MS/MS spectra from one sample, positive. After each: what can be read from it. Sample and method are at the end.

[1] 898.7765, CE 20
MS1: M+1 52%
mz=121.101, h=22, annotation=C9H13+; mz=241.188, h=27; mz=261.230, h=21; mz=597.488, h=87, annotation=C39H65O4+; mz=598.474, h=47; mz=599.497, h=15, annotation=C39H67O4+; mz=601.523, h=48, annotation=C39H69O4+; mz=602.528, h=58;
mz=603.533, h=100, annotation=C39H71O4+; mz=603.783, h=16; mz=604.537, h=38; mz=863.774, h=27; mz=877.779, h=24; mz=898.783, h=61, annotation=C57H104NO6+ precursor
Best ion formula, uncertain: C57H104NO6+. Class: Glycerolipids. Estimated probability 0.75. It comes off at 505 s.

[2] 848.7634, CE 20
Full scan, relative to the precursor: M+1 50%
mz=121.103, h=10; mz=239.238, h=8, annotation=C16H31O+; mz=263.241, h=6; mz=551.501, h=68, annotation=C35H67O4+; mz=551.519, h=21; mz=552.496, h=31, annotation=C34H66NO4+; mz=575.487, h=87; mz=575.507, h=100, annotation=C37H67O4+;
mz=576.507, h=85; mz=577.514, h=24; mz=590.490, h=8; mz=603.547, h=7; mz=651.420, h=6; mz=848.765, h=20, annotation=C53H102NO6+ precursor
Ion formula C53H102NO6+; adduct and structure open. Class: Glycerolipids. A better scan would help confirm this. Estimated probability 0.96. It comes off at 512 s.

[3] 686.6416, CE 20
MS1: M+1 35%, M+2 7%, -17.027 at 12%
mz=149.097, h=100, annotation=C10H13O+; mz=150.101, h=15; mz=153.098, h=9; mz=165.089, h=20; mz=165.098, h=6; mz=167.106, h=8, annotation=C10H15O2+; mz=391.318, h=11, annotation=C25H43O3+; mz=403.320, h=36, annotation=C26H43O3+;
mz=404.331, h=11; mz=431.379, h=28; mz=669.596, h=44; mz=669.626, h=31; mz=670.577, h=11; mz=670.628, h=13
Ion formula C45H84NO3+; adduct and structure open. A better scan would help confirm this. Estimated probability 0.93. It comes off at 514 s.

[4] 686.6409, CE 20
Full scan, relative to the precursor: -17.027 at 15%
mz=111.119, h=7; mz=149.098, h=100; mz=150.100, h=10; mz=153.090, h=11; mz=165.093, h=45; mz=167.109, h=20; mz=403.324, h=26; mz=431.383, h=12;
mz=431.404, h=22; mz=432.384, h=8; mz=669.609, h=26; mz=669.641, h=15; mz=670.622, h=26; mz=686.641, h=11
Ion formula C45H84NO3+; adduct and structure open. A better scan would help confirm this. Some main peaks are unassigned, so the spectrum may be mixed. It comes off at 515 s.

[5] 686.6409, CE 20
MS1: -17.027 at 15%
mz=111.119, h=7; mz=135.080, h=6, annotation=C9H11O+; mz=149.096, h=100, annotation=C10H13O+; mz=150.097, h=8; mz=165.094, h=45; mz=167.106, h=24, annotation=C10H15O2+; mz=189.128, h=8, annotation=C13H17O+; mz=392.311, h=8;
mz=403.324, h=24, annotation=C26H43O3+; mz=404.315, h=7, annotation=C25H42NO3+; mz=431.393, h=27, annotation=C29H51O2+; mz=669.625, h=62, annotation=C45H81O3+; mz=670.640, h=16; mz=671.632, h=11
Tentatively CCCCCCCCCCCCCCCC(=O)Oc1c(C)c(C)c2c(c1C)CCC(C)(CCCC(C)CCCC(C)CCCC(C)C)O2 or a related isomer (C45H80O3, [M+NH4]+). Estimated probability 0.65. It comes off at 515 s.
Structure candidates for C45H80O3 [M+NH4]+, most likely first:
- CCCCCCCCCCCCCCCC(=O)Oc1c(C)c(C)c2c(c1C)CCC(C)(CCCC(C)CCCC(C)CCCC(C)C)O2, p=0.65
- CCCCCCCCCCCCCCCCC1(C)CCc2c(C)c(OC(=O)CCCCCCCCCCCCCCC)c(C)c(C)c2O1, p=0.10
- something else, p=0.25

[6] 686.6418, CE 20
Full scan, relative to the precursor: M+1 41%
mz=149.097, h=100, annotation=C10H13O+; mz=165.091, h=35, annotation=C10H13O2+; mz=167.109, h=14; mz=237.220, h=12, annotation=C16H29O+; mz=403.311, h=20; mz=403.333, h=9; mz=413.371, h=13; mz=431.383, h=25;
mz=432.391, h=11; mz=669.580, h=11; mz=669.606, h=16; mz=669.639, h=26; mz=670.607, h=38, annotation=C44H80NO3+; mz=671.623, h=9
Ion formula C45H84NO3+; adduct and structure open. A better scan would help confirm this. Estimated probability 0.93. It comes off at 516 s.

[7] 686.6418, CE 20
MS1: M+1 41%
mz=135.080, h=8, annotation=C9H11O+; mz=149.097, h=100, annotation=C10H13O+; mz=149.114, h=30; mz=150.104, h=11; mz=153.094, h=9; mz=165.093, h=26, annotation=C10H13O2+; mz=166.093, h=8; mz=167.109, h=13;
mz=403.329, h=15; mz=431.389, h=22, annotation=C29H51O2+; mz=669.595, h=25; mz=669.639, h=21; mz=670.626, h=28; mz=671.636, h=12
Ion formula C45H84NO3+; adduct and structure open. A better scan would help confirm this. Estimated probability 0.93. It comes off at 516 s.

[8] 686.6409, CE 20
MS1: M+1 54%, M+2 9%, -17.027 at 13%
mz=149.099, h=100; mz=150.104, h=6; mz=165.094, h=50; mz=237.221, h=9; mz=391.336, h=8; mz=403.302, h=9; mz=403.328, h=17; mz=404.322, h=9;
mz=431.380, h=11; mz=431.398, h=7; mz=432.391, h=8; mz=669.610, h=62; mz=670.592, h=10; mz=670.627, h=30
Ion formula C45H84NO3+; adduct and structure open. A better scan would help confirm this. Some main peaks are unassigned, so the spectrum may be mixed. It comes off at 516 s.

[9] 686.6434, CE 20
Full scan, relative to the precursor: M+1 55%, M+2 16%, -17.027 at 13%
mz=111.117, h=11, annotation=C8H15+; mz=149.097, h=100, annotation=C10H13O+; mz=150.104, h=12; mz=151.105, h=7; mz=153.089, h=10, annotation=C9H13O2+; mz=165.093, h=38, annotation=C10H13O2+; mz=167.112, h=14; mz=253.205, h=10;
mz=391.322, h=11, annotation=C25H43O3+; mz=403.321, h=17, annotation=C26H43O3+; mz=405.317, h=10; mz=431.387, h=19, annotation=C29H51O2+; mz=669.604, h=60; mz=670.630, h=25
Ion C45H84NO3+, likely [M+NH4]+ of C45H80O3; structure open. A better scan would help confirm this. Estimated probability 0.87. It comes off at 517 s.
Structure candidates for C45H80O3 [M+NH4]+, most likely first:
- CCCCCCCCCCCCCCCC(=O)Oc1c(C)c(C)c2c(c1C)CCC(C)(CCCC(C)CCCC(C)CCCC(C)C)O2, p=0.11
- CCCCCCCCCCCCCCCCC1(C)CCc2c(C)c(OC(=O)CCCCCCCCCCCCCCC)c(C)c(C)c2O1, p=0.05
- something else, p=0.84

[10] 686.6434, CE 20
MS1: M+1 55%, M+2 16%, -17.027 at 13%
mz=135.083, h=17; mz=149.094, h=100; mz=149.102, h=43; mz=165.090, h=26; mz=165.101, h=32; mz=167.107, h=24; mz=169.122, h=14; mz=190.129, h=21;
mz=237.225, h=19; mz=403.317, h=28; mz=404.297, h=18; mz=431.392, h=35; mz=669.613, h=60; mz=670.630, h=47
Ion formula C45H84NO3+; adduct and structure open. A better scan would help confirm this. Some main peaks are unassigned, so the spectrum may be mixed. It comes off at 517 s.

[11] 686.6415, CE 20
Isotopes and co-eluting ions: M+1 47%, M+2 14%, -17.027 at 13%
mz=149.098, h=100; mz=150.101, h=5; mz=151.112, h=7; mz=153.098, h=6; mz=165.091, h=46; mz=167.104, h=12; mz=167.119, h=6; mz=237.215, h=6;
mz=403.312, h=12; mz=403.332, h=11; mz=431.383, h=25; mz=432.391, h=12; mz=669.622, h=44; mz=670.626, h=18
Ion formula C45H84NO3+; adduct and structure open. A better scan would help confirm this. Some main peaks are unassigned, so the spectrum may be mixed. It comes off at 517 s.

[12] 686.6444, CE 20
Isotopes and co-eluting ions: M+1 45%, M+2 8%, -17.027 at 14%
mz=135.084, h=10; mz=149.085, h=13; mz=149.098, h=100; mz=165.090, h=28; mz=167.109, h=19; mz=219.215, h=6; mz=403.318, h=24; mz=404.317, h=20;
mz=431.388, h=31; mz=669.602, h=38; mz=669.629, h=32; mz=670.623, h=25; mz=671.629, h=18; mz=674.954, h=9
Ion formula C45H84NO3+; adduct and structure open. A better scan would help confirm this. It comes off at 518 s.

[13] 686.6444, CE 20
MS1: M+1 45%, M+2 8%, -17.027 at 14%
mz=135.078, h=6; mz=149.096, h=100, annotation=C10H13O+; mz=150.104, h=12; mz=153.093, h=7, annotation=C9H13O2+; mz=165.091, h=36, annotation=C10H13O2+; mz=167.107, h=6, annotation=C10H15O2+; mz=218.195, h=10; mz=403.324, h=29, annotation=C26H43O3+;
mz=431.379, h=11; mz=431.393, h=34, annotation=C29H51O2+; mz=432.375, h=11; mz=495.298, h=8; mz=669.621, h=78, annotation=C45H81O3+; mz=670.609, h=16, annotation=C44H80NO3+
Tentatively CCCCCCCCCCCCCCCC(=O)Oc1c(C)c(C)c2c(c1C)CCC(C)(CCCC(C)CCCC(C)CCCC(C)C)O2 or a related isomer (C45H80O3, [M+NH4]+). Estimated probability 0.62. It comes off at 518 s.
Structure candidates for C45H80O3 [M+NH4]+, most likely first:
- CCCCCCCCCCCCCCCC(=O)Oc1c(C)c(C)c2c(c1C)CCC(C)(CCCC(C)CCCC(C)CCCC(C)C)O2, p=0.62
- CCCCCCCCCCCCCCCCC1(C)CCc2c(C)c(OC(=O)CCCCCCCCCCCCCCC)c(C)c(C)c2O1, p=0.10
- something else, p=0.28

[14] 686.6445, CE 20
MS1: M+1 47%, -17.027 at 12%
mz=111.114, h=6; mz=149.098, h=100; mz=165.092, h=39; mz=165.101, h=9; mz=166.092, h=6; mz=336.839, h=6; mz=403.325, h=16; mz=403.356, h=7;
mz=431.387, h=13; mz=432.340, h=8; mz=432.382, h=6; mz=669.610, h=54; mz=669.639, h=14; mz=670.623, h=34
Ion C45H84NO3+, likely [M+NH4]+ of C45H80O3; structure open. It comes off at 518 s.

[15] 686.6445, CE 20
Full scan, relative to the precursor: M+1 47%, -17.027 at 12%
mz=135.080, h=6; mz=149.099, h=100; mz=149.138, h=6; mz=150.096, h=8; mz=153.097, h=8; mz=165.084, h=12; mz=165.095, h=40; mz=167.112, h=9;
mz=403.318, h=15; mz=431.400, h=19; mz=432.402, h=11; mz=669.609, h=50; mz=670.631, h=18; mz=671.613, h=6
Ion formula C45H84NO3+; adduct and structure open. A better scan would help confirm this. Some main peaks are unassigned, so the spectrum may be mixed. It comes off at 519 s.

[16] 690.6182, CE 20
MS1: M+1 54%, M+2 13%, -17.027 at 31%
mz=109.102, h=30, annotation=C8H13+; mz=123.118, h=29, annotation=C9H15+; mz=137.135, h=21; mz=139.147, h=17, annotation=C10H19+; mz=163.146, h=25; mz=191.144, h=21, annotation=C13H19O+; mz=227.190, h=32; mz=255.193, h=71;
mz=255.215, h=57; mz=279.235, h=23; mz=393.350, h=33, annotation=C29H45+; mz=394.344, h=24, annotation=C28H44N+; mz=395.367, h=100, annotation=C29H47+; mz=396.380, h=20, annotation=C25H50NO2+
Ion formula C47H80NO2+; adduct and structure open. A better scan would help confirm this. Estimated probability 0.95. It comes off at 526 s.

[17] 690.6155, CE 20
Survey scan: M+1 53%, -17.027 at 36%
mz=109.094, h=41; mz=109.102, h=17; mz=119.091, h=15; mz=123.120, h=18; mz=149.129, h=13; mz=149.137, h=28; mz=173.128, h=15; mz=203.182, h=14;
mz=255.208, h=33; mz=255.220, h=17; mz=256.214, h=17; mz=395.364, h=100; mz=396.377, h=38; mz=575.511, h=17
Tentatively the lipid CE 20:4 (C47H76O2, [M+NH4]+). Some main peaks are unassigned, so the spectrum may be mixed. It comes off at 526 s.

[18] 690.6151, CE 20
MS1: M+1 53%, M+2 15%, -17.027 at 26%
mz=137.131, h=27, annotation=C10H17+; mz=149.136, h=27; mz=159.121, h=37; mz=173.135, h=23; mz=187.140, h=26; mz=201.163, h=24, annotation=C15H21+; mz=255.211, h=100, annotation=C19H27+; mz=279.239, h=29;
mz=297.259, h=32, annotation=C22H33+; mz=311.275, h=32, annotation=C23H35+; mz=313.294, h=23; mz=395.353, h=88; mz=395.370, h=70, annotation=C29H47+; mz=396.380, h=26, annotation=C25H50NO2+
Ion formula C47H80NO2+; adduct and structure open. A better scan would help confirm this. Estimated probability 0.92. It comes off at 527 s.

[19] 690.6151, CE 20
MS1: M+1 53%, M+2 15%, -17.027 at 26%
mz=109.104, h=19; mz=121.105, h=15; mz=135.114, h=17; mz=161.130, h=28; mz=255.203, h=23; mz=255.213, h=26, annotation=C19H27+; mz=279.232, h=14, annotation=C18H31O2+; mz=297.243, h=23;
mz=297.263, h=12; mz=325.298, h=24; mz=395.342, h=13; mz=395.369, h=100, annotation=C29H47+; mz=396.364, h=25, annotation=C28H46N+; mz=575.490, h=12
Best ion formula, uncertain: C47H80NO2+. Class: Steroids and steroid derivatives. Estimated probability 0.87. It comes off at 527 s.

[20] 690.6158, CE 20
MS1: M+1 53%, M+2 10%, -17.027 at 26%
mz=107.080, h=25; mz=109.099, h=20; mz=123.119, h=11; mz=139.146, h=11; mz=147.119, h=16; mz=149.134, h=20, annotation=C11H17+; mz=159.113, h=10; mz=215.178, h=12, annotation=C16H23+;
mz=255.217, h=70; mz=259.236, h=25; mz=279.225, h=33; mz=311.284, h=18; mz=395.366, h=100, annotation=C29H47+; mz=396.371, h=37
Best ion formula, uncertain: C47H80NO2+. Class: Steroids and steroid derivatives. Estimated probability 0.87. It comes off at 527 s.

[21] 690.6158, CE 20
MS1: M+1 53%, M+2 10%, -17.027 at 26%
mz=139.149, h=52, annotation=C10H19+; mz=149.131, h=29, annotation=C11H17+; mz=161.137, h=24; mz=215.180, h=34, annotation=C16H23+; mz=230.197, h=19; mz=255.208, h=50, annotation=C19H27+; mz=255.220, h=46; mz=257.214, h=19;
mz=279.228, h=23; mz=279.247, h=19; mz=395.344, h=35; mz=395.366, h=100, annotation=C29H47+; mz=396.356, h=24; mz=396.371, h=26
Best ion formula, uncertain: C47H80NO2+. Estimated probability 0.60. It comes off at 527 s.

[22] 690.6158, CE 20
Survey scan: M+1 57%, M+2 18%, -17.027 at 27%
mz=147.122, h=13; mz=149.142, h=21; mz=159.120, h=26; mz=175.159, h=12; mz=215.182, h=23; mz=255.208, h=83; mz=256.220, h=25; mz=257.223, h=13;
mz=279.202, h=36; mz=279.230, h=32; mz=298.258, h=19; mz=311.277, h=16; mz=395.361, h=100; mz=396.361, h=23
Best ion formula, uncertain: C47H80NO2+. Some main peaks are unassigned, so the spectrum may be mixed. It comes off at 528 s.

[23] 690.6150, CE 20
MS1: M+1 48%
mz=109.103, h=15, annotation=C8H13+; mz=131.088, h=19; mz=133.100, h=16, annotation=C10H13+; mz=147.116, h=14, annotation=C11H15+; mz=161.135, h=39; mz=201.174, h=21; mz=243.219, h=13; mz=255.213, h=58, annotation=C19H27+;
mz=273.248, h=28; mz=297.261, h=15; mz=300.268, h=14, annotation=C21H34N+; mz=395.367, h=100, annotation=C29H47+; mz=395.384, h=24; mz=396.378, h=41
Best ion formula, uncertain: C47H80NO2+. Class: Steroids and steroid derivatives. Estimated probability 0.84. It comes off at 528 s.

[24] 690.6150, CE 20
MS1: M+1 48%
mz=139.152, h=10; mz=147.117, h=14, annotation=C11H15+; mz=149.134, h=24, annotation=C11H17+; mz=173.139, h=10; mz=175.139, h=20; mz=175.152, h=10; mz=201.169, h=15; mz=243.208, h=16, annotation=C18H27+;
mz=255.209, h=63, annotation=C19H27+; mz=279.234, h=18, annotation=C18H31O2+; mz=395.345, h=18; mz=395.365, h=100, annotation=C29H47+; mz=396.375, h=11; mz=673.587, h=14, annotation=C47H77O2+
Tentatively SE 29:2/18:3, CCC=CCC=CCC=CCCCCCCCC(=O)OC1CCC2(C)C(=CCC3C2CCC2(C)C(C(C)C=CC(CC)C(C)C)CCC32)C1 or a related isomer (C47H76O2, [M+NH4]+). Class: Steroids and steroid derivatives. Estimated probability 0.66. It comes off at 529 s.
Structure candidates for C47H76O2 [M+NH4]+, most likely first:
- CCC=CCC=CCC=CCCCCCCCCC(=O)OC1CCC2(C)C(=CCC3C2CCC2(C)C(C(C)C=CC(C)C(C)C)CCC32)C1, p=0.19
- SE 29:2/18:3, CCC=CCC=CCC=CCCCCCCCC(=O)OC1CCC2(C)C(=CCC3C2CCC2(C)C(C(C)C=CC(CC)C(C)C)CCC32)C1, p=0.18
- something else, p=0.63

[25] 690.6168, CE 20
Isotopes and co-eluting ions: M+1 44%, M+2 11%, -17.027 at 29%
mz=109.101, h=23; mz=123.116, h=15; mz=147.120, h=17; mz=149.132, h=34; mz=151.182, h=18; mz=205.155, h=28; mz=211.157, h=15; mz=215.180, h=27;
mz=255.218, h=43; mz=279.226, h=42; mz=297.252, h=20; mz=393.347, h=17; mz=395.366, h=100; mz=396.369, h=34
Best ion formula, uncertain: C47H80NO2+. Some main peaks are unassigned, so the spectrum may be mixed. It comes off at 529 s.

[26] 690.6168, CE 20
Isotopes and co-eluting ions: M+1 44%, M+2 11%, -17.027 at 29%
mz=123.120, h=13; mz=149.134, h=21, annotation=C11H17+; mz=163.132, h=15; mz=173.136, h=14; mz=196.137, h=13; mz=255.212, h=43, annotation=C19H27+; mz=257.231, h=13; mz=279.234, h=33, annotation=C18H31O2+;
mz=297.270, h=13; mz=301.299, h=36; mz=311.259, h=18; mz=313.299, h=17; mz=345.265, h=22; mz=395.366, h=100, annotation=C29H47+
Best ion formula, uncertain: C47H80NO2+. Estimated probability 0.60. It comes off at 530 s.

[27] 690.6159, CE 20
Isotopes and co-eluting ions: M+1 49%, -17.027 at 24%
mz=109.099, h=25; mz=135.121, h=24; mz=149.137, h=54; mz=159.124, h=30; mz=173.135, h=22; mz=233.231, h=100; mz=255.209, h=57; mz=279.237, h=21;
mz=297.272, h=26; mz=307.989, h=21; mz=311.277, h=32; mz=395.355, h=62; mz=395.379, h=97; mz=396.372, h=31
Best ion formula, uncertain: C47H80NO2+. A better scan would help confirm this. Some main peaks are unassigned, so the spectrum may be mixed. It comes off at 530 s.

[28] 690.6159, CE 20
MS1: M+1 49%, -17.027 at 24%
mz=149.135, h=23; mz=161.139, h=11; mz=255.216, h=48; mz=256.220, h=34; mz=279.233, h=40, annotation=C18H31O2+; mz=286.256, h=11; mz=297.258, h=30, annotation=C22H33+; mz=311.265, h=13;
mz=313.284, h=31; mz=395.343, h=19; mz=395.364, h=100, annotation=C29H47+; mz=395.392, h=20, annotation=C26H51O2+; mz=396.361, h=15, annotation=C28H46N+; mz=575.509, h=14
[M+NH4]+ of C47H76O2; probably SE 29:2/18:3, CCC=CCC=CCC=CCCCCCCCC(=O)OC1CCC2(C)C(=CCC3C2CCC2(C)C(C(C)C=CC(CC)C(C)C)CCC32)C1 or a near isomer. Estimated probability 0.75. It comes off at 530 s.
Structure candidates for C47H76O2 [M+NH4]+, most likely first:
- SE 29:2/18:3, CCC=CCC=CCC=CCCCCCCCC(=O)OC1CCC2(C)C(=CCC3C2CCC2(C)C(C(C)C=CC(CC)C(C)C)CCC32)C1, p=0.10
- something else, p=0.90

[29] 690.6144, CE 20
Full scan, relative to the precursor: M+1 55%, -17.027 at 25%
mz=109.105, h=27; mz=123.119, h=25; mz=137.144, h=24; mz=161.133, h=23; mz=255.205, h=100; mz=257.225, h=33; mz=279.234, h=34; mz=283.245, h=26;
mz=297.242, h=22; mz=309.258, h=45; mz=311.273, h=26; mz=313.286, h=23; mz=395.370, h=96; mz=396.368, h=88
Best ion formula, uncertain: C47H80NO2+. Some main peaks are unassigned, so the spectrum may be mixed. It comes off at 531 s.

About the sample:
Listed for the study as a whole: Oryza sativa, blank sample, Lactuca sativa var. capitata, Allium cepa
Acquired on: Waters Xevo G2 Q-Tof
Sample: organism: Citrullus lanatus subsp. Vulgaris; tissue: pericarp
Data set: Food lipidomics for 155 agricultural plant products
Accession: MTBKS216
